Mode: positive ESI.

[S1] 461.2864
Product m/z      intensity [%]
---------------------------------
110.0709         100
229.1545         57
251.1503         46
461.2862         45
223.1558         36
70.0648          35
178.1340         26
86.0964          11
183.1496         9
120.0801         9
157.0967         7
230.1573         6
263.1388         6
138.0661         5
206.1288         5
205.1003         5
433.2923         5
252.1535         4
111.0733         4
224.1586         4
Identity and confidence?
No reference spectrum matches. Candidate ion formulas, none certain: C23H37N6O4+ (90% of fragment height). Low-mass fragments fit 157.0967 C7H13N2O2+, 120.0801 C8H10N+, 110.0709 C5H8N3+, 86.0964 C5H12N+, 70.0648 C4H8N+. Possible markers: 110.0709 (histidine immonium), 70.0648 (proline immonium). RT = 4.2 min

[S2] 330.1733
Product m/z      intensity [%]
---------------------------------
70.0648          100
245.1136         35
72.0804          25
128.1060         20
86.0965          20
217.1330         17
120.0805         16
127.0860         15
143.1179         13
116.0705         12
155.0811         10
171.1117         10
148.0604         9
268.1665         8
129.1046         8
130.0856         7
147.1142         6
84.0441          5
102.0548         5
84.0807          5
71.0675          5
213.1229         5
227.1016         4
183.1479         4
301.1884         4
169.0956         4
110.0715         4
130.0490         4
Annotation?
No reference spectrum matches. No confident formula. Low-mass fragments fit 127.0860 C6H11N2O+, 120.0805 C8H10N+, 86.0965 C5H12N+, 72.0804 C4H10N+, 70.0648 C4H8N+. Possible markers: 120.0805 (phenylalanine immonium), 86.0965 (leucine or isoleucine immonium), 70.0648 (proline immonium). RT = 4.2 min

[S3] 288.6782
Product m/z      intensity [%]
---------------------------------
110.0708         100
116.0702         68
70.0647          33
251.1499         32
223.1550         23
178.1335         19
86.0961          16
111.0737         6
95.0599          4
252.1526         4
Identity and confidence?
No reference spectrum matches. No confident formula. Low-mass fragments fit 86.0961 C5H12N+, 70.0647 C4H8N+. Possible markers: 86.0961 (leucine or isoleucine immonium), 70.0647 (proline immonium). RT = 4.2 min

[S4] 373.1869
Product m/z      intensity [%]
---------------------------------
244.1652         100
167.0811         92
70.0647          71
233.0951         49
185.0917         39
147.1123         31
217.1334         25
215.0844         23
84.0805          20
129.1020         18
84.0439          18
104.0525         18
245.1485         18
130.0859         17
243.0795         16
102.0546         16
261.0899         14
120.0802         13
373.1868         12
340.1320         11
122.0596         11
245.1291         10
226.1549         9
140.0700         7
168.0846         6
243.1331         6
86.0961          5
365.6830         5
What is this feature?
Best ion formula, uncertain: C19H25N4O4+. This ion alone may not settle the call. (p = 0.64). RT = 4.2 min

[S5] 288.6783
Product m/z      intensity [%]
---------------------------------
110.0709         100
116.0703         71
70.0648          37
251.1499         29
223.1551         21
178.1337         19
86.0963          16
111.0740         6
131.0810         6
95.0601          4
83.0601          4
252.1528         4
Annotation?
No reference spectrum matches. No confident formula. Low-mass fragments fit 86.0963 C5H12N+, 70.0648 C4H8N+. Possible markers: 86.0963 (leucine or isoleucine immonium), 70.0648 (proline immonium). RT = 4.2 min

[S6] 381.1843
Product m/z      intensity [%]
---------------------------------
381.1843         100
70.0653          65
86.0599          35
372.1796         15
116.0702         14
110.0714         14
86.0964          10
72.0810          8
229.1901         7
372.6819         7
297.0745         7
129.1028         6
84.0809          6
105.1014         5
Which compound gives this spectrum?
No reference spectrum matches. No confident formula. Low-mass fragments fit 116.0702 C5H10NO2+, 86.0964 C5H12N+, 86.0599 C4H8NO+, 72.0810 C4H10N+, 70.0653 C4H8N+. Possible markers: 86.0964 (leucine or isoleucine immonium), 70.0653 (proline immonium). RT = 4.3 min

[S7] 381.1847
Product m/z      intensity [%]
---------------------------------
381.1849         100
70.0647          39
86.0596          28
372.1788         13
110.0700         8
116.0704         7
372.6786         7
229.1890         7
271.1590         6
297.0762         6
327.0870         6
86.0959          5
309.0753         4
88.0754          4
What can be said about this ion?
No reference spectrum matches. No confident formula. Low-mass fragments fit 116.0704 C5H10NO2+, 88.0754 C4H10NO+, 86.0959 C5H12N+, 86.0596 C4H8NO+, 70.0647 C4H8N+. Possible markers: 70.0647 (proline immonium). RT = 4.3 min

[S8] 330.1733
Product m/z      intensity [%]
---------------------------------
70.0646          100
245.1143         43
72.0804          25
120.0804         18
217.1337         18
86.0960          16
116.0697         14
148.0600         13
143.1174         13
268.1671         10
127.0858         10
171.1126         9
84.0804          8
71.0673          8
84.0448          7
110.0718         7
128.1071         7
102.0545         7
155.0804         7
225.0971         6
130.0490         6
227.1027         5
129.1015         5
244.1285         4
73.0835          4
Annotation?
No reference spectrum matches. No confident formula. Low-mass fragments fit 120.0804 C8H10N+, 116.0697 C5H10NO2+, 86.0960 C5H12N+, 72.0804 C4H10N+, 70.0646 C4H8N+. Possible markers: 120.0804 (phenylalanine immonium), 86.0960 (leucine or isoleucine immonium), 70.0646 (proline immonium). RT = 4.2 min

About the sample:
Species: Burkholderia cenocepacia
Mass spectrometer: impact II
Sample: extract: C18 SPE; medium: M9 minimal medium; method: positive mode, impact II; strain: J2315
Project: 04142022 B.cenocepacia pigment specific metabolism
